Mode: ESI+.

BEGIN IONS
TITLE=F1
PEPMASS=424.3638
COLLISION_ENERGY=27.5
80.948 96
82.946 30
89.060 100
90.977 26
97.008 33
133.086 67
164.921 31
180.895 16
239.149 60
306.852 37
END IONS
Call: [M+NH4]+ of C22H46O6; probably Laureth-5, CCCCCCCCCCCCOCCOCCOCCOCCOCCO or a near isomer. Some main peaks are unassigned, so the spectrum may be mixed. Retention time: 81 s.

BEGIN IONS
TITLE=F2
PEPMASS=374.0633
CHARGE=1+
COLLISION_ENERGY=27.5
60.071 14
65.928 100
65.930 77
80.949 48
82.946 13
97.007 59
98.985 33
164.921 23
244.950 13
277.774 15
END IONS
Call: Likely inorganic or metal-containing ion. Retention time: 96 s.

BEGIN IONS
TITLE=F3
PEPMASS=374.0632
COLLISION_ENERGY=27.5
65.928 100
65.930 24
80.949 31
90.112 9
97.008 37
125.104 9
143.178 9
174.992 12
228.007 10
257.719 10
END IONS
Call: Likely inorganic or metal-containing ion. Retention time: 85 s.

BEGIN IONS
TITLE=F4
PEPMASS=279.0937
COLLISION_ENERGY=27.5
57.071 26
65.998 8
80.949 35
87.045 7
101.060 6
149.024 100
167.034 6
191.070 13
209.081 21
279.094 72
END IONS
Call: Ion formula probably C18H16OP+. Some main peaks are unassigned, so the spectrum may be mixed. The spectrum may be mixed. Retention time: 90 s.

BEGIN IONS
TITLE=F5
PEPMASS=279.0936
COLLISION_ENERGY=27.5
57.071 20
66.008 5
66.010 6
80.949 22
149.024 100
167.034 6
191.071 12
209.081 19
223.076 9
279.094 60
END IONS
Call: Ion formula probably C18H16OP+. Some main peaks are unassigned, so the spectrum may be mixed. The spectrum may be mixed. Retention time: 80 s.

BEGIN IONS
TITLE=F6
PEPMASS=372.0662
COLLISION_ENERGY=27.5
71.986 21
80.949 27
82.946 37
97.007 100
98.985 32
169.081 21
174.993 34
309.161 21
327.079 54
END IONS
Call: Likely inorganic or metal-containing ion. A better scan would help confirm this. The spectrum may be mixed. Retention time: 86 s.

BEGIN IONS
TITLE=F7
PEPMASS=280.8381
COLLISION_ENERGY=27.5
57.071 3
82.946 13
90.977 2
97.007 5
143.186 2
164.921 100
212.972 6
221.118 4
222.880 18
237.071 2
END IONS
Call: Likely inorganic or metal-containing ion. The spectrum may be mixed. Retention time: 89 s.

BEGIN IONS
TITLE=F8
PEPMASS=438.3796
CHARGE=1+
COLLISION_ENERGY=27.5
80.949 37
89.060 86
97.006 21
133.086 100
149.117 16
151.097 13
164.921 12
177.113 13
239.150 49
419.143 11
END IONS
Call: C23H52NO6+; most likely C23H48O6 as [M+NH4]+. No structure assigned. Class: Organooxygen compounds. Retention time: 85 s.
Structure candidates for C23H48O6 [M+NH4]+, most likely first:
2-[2-[2-[2-(2-tridecoxyethoxy)ethoxy]ethoxy]ethoxy]ethanol, CCCCCCCCCCCCCOCCOCCOCCOCCOCCO: 0.30
CCCCCCCCCCCC(C)OCCOCCOCCOCCOCCO (in silico): 0.07
none of these: 0.63
Peak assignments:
239.150 = C10H23O6+
151.097 = C6H15O4+
149.117 = C7H17O3+

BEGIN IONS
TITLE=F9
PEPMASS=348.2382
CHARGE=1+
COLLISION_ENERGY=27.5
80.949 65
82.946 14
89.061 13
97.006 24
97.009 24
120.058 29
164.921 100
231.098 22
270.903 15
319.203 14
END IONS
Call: Ion formula probably C17H34NO6+. The call may need more than this one scan. Some main peaks are unassigned, so the spectrum may be mixed. Retention time: 82 s.

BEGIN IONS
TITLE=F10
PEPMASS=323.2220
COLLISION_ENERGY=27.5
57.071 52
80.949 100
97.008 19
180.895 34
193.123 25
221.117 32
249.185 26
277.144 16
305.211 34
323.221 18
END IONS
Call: Ion formula probably C19H31O4+. A better scan would help confirm this. Some main peaks are unassigned, so the spectrum may be mixed. The spectrum may be mixed. Retention time: 91 s.

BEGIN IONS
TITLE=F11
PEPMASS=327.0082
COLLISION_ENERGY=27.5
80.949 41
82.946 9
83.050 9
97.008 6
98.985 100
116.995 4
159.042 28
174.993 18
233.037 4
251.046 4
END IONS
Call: Ion formula probably C9H19Cl3O4P+. The spectrum may be mixed. Retention time: 94 s.

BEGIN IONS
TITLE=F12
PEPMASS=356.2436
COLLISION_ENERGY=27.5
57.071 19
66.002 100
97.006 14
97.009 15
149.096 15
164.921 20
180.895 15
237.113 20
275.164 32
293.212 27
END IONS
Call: Ion formula probably C19H34NO5+. A better scan would help confirm this. The spectrum may be mixed. Retention time: 78 s.

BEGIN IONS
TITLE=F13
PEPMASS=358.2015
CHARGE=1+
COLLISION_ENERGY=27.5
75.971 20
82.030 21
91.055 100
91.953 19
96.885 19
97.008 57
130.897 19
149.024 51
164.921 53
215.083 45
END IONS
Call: Ion formula probably C21H28NO4+. Some main peaks are unassigned, so the spectrum may be mixed. Retention time: 90 s.

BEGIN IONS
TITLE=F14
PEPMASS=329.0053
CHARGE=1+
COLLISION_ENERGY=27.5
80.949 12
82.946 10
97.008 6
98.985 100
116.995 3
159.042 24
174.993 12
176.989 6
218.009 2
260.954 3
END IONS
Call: Ion formula probably C9H19Cl3O4P+. What was isolated is the M+2 isotope of that ion. Retention time: 82 s.

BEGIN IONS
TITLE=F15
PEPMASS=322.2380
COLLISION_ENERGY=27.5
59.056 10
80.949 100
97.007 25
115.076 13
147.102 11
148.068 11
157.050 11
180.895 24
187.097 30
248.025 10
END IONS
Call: Ion formula probably C19H32NO3+. A better scan would help confirm this. Some main peaks are unassigned, so the spectrum may be mixed. The spectrum may be mixed. Retention time: 78 s.

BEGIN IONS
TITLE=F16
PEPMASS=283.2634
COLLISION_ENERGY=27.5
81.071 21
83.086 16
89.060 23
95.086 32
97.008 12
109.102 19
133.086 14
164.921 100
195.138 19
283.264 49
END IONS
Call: C18H35O2+; most likely C18H34O2 as [M+H]+. No structure assigned. The spectrum may be mixed. Retention time: 85 s.

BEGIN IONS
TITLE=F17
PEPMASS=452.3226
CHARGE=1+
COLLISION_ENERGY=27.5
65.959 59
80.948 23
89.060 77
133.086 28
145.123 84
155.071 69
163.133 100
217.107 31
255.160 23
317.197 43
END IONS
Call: [M+NH4]+ of C22H42O8; best candidate, uncertain: Bis[2-(2-butoxyethoxy)ethyl] hexandioate, CCCCOCCOCCOC(=O)CCCCC(=O)OCCOCCOCCCC. Retention time: 90 s.
Structure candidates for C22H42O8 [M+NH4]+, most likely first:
Bis[2-(2-butoxyethoxy)ethyl] hexandioate, CCCCOCCOCCOC(=O)CCCCC(=O)OCCOCCOCCCC: 0.70
none of these: 0.30
Peak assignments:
217.107 = C10H17O5+
163.133 = C8H19O3+
155.071 = C8H11O3+
145.123 = C8H17O2+
133.086 = C6H13O3+
89.060 = C4H9O2+

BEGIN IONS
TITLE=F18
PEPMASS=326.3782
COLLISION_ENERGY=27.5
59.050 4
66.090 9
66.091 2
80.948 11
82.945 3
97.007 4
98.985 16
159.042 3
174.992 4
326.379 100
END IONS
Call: Ion formula probably C22H48N+. Retention time: 93 s.

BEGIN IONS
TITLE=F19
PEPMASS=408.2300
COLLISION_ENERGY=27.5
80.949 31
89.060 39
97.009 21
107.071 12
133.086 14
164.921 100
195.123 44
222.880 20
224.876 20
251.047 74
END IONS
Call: Low-mass fragments fit 133.086 C6H13O3+, 107.071 C4H11O3+, 89.060 C4H9O2+. Formula: undetermined. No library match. The spectrum may be mixed. Retention time: 86 s.

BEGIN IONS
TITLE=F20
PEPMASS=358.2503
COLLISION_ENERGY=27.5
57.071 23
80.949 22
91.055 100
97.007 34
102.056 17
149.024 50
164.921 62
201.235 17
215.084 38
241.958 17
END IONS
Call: Ion formula probably C19H34NO5+. What was isolated is the M+2 isotope of that ion. The spectrum may be mixed. Retention time: 86 s.

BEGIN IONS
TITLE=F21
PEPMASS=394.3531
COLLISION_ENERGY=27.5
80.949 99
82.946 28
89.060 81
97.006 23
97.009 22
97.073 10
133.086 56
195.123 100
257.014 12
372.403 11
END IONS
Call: C21H48NO5+; most likely C21H44O5 as [M+NH4]+. No structure assigned. Retention time: 96 s.
Structure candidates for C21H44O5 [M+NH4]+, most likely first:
2-[2-[2-(2-tridecoxyethoxy)ethoxy]ethoxy]ethanol, CCCCCCCCCCCCCOCCOCCOCCOCCO: 0.23
CCCCCCCCCCCC(C)OCCOCCOCCOCCO (in silico): 0.04
none of these: 0.73
Peak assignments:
195.123 = C8H19O5+

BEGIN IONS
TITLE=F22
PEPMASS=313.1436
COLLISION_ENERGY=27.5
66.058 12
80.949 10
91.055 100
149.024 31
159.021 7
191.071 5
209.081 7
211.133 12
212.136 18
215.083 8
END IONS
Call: [M+H]+ of C19H20O4; probably Benzyl butyl phthalate, CCCCOC(=O)c1ccccc1C(=O)OCc1ccccc1 or a near isomer. Class: Benzene and substituted derivatives. The spectrum may be mixed. Retention time: 93 s.
Structure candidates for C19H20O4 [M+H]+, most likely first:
Benzyl butyl phthalate, CCCCOC(=O)c1ccccc1C(=O)OCc1ccccc1: 0.80
none of these: 0.20
Peak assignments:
209.081 = C11H13O4+
191.071 = C11H11O3+
149.024 = C8H5O3+
91.055 = C7H7+

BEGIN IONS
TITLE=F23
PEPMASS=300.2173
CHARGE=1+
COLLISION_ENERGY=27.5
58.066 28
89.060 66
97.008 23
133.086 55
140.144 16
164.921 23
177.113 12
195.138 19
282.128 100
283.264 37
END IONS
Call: Ion formula C16H30NO4+; adduct and structure open. The spectrum may be mixed. Retention time: 87 s.

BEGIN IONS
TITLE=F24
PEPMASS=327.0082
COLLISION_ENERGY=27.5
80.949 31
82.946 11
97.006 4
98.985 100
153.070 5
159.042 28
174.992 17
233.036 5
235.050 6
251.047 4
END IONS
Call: Ion formula probably C9H19Cl3O4P+. The spectrum may be mixed. Retention time: 82 s.

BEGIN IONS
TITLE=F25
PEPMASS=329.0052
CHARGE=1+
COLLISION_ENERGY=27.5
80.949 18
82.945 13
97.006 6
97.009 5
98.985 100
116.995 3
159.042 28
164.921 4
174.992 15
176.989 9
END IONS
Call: Ion formula probably C9H19Cl3O4P+. What was isolated is the M+2 isotope of that ion. Retention time: 94 s.

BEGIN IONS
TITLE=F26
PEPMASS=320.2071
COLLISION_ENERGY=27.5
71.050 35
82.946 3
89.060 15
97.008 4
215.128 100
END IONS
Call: [M+NH4]+ of C15H26O6, probably Tributyrin (C4:0), CCCC(=O)OCC(COC(=O)CCC)OC(=O)CCC. Retention time: 92 s.
Structure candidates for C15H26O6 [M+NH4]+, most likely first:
Tributyrin (C4:0), CCCC(=O)OCC(COC(=O)CCC)OC(=O)CCC: 0.80
2,3-bis(2-methylpropanoyloxy)propyl 2-methylpropanoate, CC(C)C(=O)OCC(COC(=O)C(C)C)OC(=O)C(C)C: 0.04
none of these: 0.16
Peak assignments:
215.128 = C11H19O4+
89.060 = C4H9O2+ from *OC(=O)CCC
71.050 = C4H7O+ from *C(=O)CCC

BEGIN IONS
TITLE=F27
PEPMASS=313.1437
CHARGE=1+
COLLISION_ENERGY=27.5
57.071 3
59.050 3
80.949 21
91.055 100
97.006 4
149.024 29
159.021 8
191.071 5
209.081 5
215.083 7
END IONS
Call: [M+H]+ of C19H20O4; probably Benzyl butyl phthalate, CCCCOC(=O)c1ccccc1C(=O)OCc1ccccc1 or a near isomer. Class: Benzene and substituted derivatives. Retention time: 81 s.
Structure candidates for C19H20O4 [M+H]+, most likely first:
Benzyl butyl phthalate, CCCCOC(=O)c1ccccc1C(=O)OCc1ccccc1: 0.82
none of these: 0.18
Peak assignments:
209.081 = C11H13O4+
191.071 = C11H11O3+
149.024 = C8H5O3+
91.055 = C7H7+

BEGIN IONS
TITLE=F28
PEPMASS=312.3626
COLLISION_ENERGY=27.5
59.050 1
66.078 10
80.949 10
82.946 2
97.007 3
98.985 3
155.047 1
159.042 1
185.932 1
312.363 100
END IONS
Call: Low-mass fragments fit 59.050 C3H7O+. Formula: undetermined. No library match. Retention time: 82 s.

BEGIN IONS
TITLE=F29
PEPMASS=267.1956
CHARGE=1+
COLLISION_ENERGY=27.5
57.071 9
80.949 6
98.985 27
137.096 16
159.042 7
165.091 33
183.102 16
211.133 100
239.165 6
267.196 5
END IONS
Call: C16H27O3+; most likely C16H26O3 as [M+H]+. No structure assigned. The spectrum may be mixed. Retention time: 91 s.
Peak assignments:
267.196 = C16H27O3+ precursor
239.165 = C14H23O3+ (loss of C2H4)
211.133 = C12H19O3+ (loss of C4H8)
183.102 = C10H15O3+ (loss of C6H12)
165.091 = C10H13O2+
137.096 = C9H13O+
57.071 = C4H9+

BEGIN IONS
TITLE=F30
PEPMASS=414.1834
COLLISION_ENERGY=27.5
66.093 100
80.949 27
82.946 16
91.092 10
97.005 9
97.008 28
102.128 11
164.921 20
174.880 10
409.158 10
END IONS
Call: Low-mass fragments fit 102.128 C6H16N+. Formula: undetermined. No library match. Retention time: 83 s.

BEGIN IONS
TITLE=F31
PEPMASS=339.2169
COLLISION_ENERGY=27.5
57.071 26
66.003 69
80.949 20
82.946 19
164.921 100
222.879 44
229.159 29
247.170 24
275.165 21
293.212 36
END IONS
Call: Ion formula C19H31O5+; adduct and structure open. Another ion of the same compound would help confirm this. Some main peaks are unassigned, so the spectrum may be mixed. The spectrum may be mixed. Retention time: 83 s.

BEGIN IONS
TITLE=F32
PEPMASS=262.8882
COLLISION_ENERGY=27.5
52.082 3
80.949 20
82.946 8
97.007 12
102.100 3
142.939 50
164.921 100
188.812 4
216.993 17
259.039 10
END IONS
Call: Likely inorganic or metal-containing ion. Retention time: 91 s.

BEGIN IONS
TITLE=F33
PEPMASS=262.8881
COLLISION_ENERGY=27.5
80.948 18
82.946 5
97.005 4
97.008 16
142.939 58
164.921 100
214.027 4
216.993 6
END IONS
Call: Likely inorganic or metal-containing ion. The spectrum may be mixed. Retention time: 81 s.

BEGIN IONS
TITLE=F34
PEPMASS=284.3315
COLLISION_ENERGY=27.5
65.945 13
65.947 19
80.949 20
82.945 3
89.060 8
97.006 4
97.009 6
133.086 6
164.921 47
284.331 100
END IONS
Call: Formula: undetermined. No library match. The spectrum may be mixed. Retention time: 92 s.

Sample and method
Organism: Homo sapiens
Mass spectrometer: Thermo Q Exactive Orbitrap
Sample: strain: TERT-hWA; time: day 19; extract: hexane phase; treatment: adipogenic differentiation cocktail; method: hexane phase; reversed phase C18; positive mode; material: Adipocyte spheroids
Data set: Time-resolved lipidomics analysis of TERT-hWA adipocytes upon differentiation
